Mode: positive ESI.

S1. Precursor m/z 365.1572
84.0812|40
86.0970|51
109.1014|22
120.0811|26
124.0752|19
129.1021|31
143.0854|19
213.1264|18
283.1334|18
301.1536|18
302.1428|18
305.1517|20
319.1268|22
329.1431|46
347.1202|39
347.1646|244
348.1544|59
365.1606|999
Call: By mass alone: 143.0854 C11H11+, 129.1021 C6H13N2O+, 120.0811 C8H10N+, 109.1014 C8H13+, 86.0970 C5H12N+, 84.0812 C5H10N+. Commonly read as 86.0970 (leucine or isoleucine immonium), 84.0812 (lysine or pipecolate immonium), though other structures fit. No confident formula. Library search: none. Retention time: 3.3 min.

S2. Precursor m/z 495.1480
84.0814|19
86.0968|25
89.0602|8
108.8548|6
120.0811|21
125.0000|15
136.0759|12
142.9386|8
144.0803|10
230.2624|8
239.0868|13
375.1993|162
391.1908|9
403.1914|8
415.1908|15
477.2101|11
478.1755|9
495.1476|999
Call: By mass alone: 136.0759 C8H10NO+, 120.0811 C8H10N+, 89.0602 C4H9O2+, 86.0968 C5H12N+, 84.0814 C5H10N+. Commonly read as 86.0968 (leucine or isoleucine immonium), though other structures fit. No confident formula. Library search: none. Retention time: 3.2 min.

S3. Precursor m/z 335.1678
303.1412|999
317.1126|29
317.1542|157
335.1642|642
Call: Ranked ion formulas (unconfirmed): C19H27O3S+, score 0.11. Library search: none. Retention time: 3.1 min.

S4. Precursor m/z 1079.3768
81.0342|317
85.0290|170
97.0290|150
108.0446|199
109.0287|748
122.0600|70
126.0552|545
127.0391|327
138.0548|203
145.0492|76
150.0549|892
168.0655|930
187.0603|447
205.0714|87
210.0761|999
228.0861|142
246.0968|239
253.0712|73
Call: By mass alone: 168.0655 C8H10NO3+, 150.0549 C8H8NO2+, 138.0548 C7H8NO2+, 127.0391 C6H7O3+, 126.0552 C6H8NO2+, 122.0600 C7H8NO+, 109.0287 C6H5O2+, 108.0446 C6H6NO+, 97.0290 C5H5O2+, 85.0290 C4H5O2+, 81.0342 C5H5O+. No confident formula. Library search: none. Retention time: 3.1 min.

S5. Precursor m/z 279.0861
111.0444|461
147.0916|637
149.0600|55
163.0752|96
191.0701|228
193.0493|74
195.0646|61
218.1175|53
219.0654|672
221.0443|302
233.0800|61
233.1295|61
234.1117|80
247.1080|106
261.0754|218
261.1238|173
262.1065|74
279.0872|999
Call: Ion formula probably C14H15O6+. Confidence 0.75. Retention time: 3.3 min.
Peak assignments: 111.0444 C6H7O2+; 149.0600 C9H9O2+; 163.0752 C10H11O2+; 191.0701 C11H11O3+; 193.0493 C10H9O4+; 219.0654 C12H11O4+; 221.0443 C11H9O5+; 261.0754 C14H13O5+; 279.0872 C14H15O6+ (precursor)

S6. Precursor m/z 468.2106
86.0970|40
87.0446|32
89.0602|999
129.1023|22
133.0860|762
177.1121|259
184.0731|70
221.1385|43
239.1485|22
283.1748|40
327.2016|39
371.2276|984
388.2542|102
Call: Tentatively O=S(=O)(O)OCCOCCOCCOCCOCCOCCOCCOCCO (C16H34O12S, [M+NH4]+). Class: Organic sulfuric acids and derivatives. Confidence 0.66. Retention time: 3.2 min.
Structure candidates for C16H34O12S [M+NH4]+, most likely first: O=S(=O)(O)OCCOCCOCCOCCOCCOCCOCCOCCO: 0.66; other: 0.34
Peak assignments: 89.0602 C4H9O2+; 133.0860 C6H13O3+; 177.1121 C8H17O4+; 221.1385 C10H21O5+; 371.2276 C16H35O9+

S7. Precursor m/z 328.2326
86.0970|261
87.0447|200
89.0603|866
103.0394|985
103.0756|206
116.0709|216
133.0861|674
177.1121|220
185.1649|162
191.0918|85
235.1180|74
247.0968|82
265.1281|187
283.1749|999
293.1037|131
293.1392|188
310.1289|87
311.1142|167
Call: Ion formula probably C14H34NO7+. Class: Organooxygen compounds. Confidence 0.89. Retention time: 3.1 min.
Peak assignments: 87.0447 C4H7O2+; 89.0603 C4H9O2+; 103.0394 C4H7O3+; 103.0756 C5H11O2+; 133.0861 C6H13O3+; 177.1121 C8H17O4+; 283.1749 C12H27O7+

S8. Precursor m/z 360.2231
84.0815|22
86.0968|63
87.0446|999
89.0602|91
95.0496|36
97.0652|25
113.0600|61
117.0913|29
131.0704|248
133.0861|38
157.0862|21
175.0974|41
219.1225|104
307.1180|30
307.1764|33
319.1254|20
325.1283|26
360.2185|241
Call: Ion formula probably C14H34NO9+. Another ion of the same compound would help confirm this. Confidence 0.58. Retention time: 3.1 min.
Peak assignments: 86.0968 C5H12N+; 87.0446 C4H7O2+; 89.0602 C4H9O2+; 113.0600 C6H9O2+; 131.0704 C6H11O3+; 175.0974 C8H15O4+

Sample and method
Source given for the study: environmental samples
Acquired on: Q Exactive
Study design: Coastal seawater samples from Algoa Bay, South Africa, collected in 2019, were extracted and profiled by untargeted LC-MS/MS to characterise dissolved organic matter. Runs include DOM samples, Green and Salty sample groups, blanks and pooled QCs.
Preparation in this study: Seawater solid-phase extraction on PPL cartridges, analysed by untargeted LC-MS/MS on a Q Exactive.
Extract: PPL solid-phase extraction
Material: coastal sea water DOM
Dataset: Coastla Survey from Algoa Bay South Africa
